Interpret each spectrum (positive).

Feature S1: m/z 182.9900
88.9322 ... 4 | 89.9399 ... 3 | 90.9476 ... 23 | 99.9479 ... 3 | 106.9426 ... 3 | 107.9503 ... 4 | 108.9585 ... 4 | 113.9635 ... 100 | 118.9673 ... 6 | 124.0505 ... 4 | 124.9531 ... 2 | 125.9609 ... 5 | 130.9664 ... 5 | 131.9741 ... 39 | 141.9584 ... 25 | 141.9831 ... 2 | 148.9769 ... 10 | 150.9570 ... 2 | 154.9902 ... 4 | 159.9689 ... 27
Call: Likely inorganic or metal-containing ion. Confidence 0.80. Eluted at 312 s.

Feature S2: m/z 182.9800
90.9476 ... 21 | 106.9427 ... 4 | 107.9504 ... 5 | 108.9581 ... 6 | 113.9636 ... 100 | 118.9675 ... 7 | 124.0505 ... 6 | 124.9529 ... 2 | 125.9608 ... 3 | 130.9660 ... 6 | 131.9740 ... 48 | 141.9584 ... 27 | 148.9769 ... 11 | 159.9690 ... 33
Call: Likely inorganic or metal-containing ion. Confidence 0.80. Eluted at 317 s.

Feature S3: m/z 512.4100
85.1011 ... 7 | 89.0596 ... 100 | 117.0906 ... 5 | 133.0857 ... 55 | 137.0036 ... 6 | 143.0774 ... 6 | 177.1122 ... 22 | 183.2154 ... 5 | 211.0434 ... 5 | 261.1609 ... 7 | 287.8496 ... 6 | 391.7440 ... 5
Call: Fragments with one fitting formula: 133.0857 C6H13O3+, 89.0596 C4H9O2+, 85.1011 C6H13+. Commonly read as 133.0857 (polyethylene glycol unit), 89.0596 (polyethylene glycol unit), though other structures fit. No formula scored well. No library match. Eluted at 328 s.

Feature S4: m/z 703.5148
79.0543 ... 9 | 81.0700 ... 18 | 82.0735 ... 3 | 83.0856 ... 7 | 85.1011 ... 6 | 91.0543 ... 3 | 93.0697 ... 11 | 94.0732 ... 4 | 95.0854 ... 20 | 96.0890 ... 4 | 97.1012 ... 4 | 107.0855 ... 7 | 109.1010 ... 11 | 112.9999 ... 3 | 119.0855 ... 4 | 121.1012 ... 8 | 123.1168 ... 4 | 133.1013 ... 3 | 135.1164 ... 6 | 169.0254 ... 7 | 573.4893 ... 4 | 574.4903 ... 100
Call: Fragments with one fitting formula: 135.1164 C10H15+, 121.1012 C9H13+, 109.1010 C8H13+, 107.0855 C8H11+, 95.0854 C7H11+, 93.0697 C7H9+, 85.1011 C6H13+, 83.0856 C6H11+, 81.0700 C6H9+, 79.0543 C6H7+. No formula scored well. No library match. Eluted at 406 s.

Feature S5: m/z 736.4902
79.0543 ... 23 <C6H7+> | 81.0699 ... 25 <C6H9+> | 91.0541 ... 11 <C7H7+> | 93.0697 ... 34 <C7H9+> | 95.0854 ... 25 <C7H11+> | 105.0697 ... 10 <C8H9+> | 107.0854 ... 18 <C8H11+> | 109.1009 ... 10 <C8H13+> | 119.0855 ... 9 <C9H11+> | 120.9659 ... 31 | 121.1010 ... 25 <C9H13+> | 131.0853 ... 9 <C10H11+> | 133.1007 ... 9 <C10H13+> | 135.1166 ... 13 <C10H15+> | 145.1010 ... 4 <C11H13+> | 147.1169 ... 5 <C11H15+> | 164.0081 ... 27 <C2H8NNaO4P+> | 304.2625 ... 14 <C20H34NO+> | 335.2564 ... 7 | 573.4882 ... 6 <C37H65O4+> | 595.4708 ... 100 | 736.4887 ... 8 <C39H72NNaO8P+ precursor>
Call: C39H72NNaO8P+; most likely C39H72NO8P as [M+Na]+. No structure assigned. Confidence 0.90. Eluted at 461 s.

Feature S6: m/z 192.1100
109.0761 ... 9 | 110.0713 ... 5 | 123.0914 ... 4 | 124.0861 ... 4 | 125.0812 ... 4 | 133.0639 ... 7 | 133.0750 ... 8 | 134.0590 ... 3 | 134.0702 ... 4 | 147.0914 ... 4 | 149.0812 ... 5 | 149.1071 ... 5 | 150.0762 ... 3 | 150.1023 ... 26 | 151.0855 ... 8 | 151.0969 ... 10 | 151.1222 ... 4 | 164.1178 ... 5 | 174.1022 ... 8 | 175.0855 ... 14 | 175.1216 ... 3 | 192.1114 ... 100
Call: Fragments with one fitting formula: 150.1023 C8H12N3+, 125.0812 C5H9N4+, 124.0861 C6H10N3+, 123.0914 C7H11N2+, 109.0761 C6H9N2+. No formula scored well. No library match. Eluted at 462 s.

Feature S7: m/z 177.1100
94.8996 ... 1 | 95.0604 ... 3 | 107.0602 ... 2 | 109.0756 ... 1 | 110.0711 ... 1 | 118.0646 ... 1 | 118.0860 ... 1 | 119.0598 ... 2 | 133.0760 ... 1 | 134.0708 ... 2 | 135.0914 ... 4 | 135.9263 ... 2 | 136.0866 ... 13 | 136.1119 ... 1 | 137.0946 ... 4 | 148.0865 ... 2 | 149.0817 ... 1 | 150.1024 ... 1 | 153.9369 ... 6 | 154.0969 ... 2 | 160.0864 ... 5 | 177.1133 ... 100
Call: Fragments with one fitting formula: 118.0860 C5H12NO2+, 110.0711 C5H8N3+, 109.0756 C6H9N2+, 95.0604 C5H7N2+. No formula scored well. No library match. Eluted at 463 s.

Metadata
Sample origin: Cucumis melo
Acquired on: Q Exactive
This injection: root section: extremo; extract: methanol; material: radicle section (root); time: 5 days after seed treatment
Dataset: Roots metabolome analysis bacteria
Tags: roots, muskmelon, bacillus subtilis, pgp
